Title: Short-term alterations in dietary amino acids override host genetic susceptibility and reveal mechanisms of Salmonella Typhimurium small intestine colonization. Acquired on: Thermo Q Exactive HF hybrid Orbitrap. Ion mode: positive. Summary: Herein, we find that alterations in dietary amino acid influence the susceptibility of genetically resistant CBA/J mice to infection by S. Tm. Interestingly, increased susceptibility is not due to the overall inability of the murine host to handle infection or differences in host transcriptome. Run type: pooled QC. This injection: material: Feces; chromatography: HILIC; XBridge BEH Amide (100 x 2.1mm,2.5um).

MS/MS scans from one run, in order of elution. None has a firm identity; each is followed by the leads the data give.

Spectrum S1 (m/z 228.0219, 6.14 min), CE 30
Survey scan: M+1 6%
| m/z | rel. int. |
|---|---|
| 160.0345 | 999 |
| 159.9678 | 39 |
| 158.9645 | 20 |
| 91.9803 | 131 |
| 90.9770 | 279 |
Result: Reads as inorganic or metal-containing ion. This scan alone may not settle the call.

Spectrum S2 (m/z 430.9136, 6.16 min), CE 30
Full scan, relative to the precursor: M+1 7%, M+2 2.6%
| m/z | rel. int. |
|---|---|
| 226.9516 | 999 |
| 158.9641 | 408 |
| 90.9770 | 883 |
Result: Reads as inorganic or metal-containing ion.

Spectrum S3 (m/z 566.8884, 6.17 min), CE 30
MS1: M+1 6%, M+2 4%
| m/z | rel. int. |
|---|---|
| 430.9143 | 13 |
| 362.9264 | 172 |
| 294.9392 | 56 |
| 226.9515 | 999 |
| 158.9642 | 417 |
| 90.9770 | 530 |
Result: Reads as inorganic or metal-containing ion.
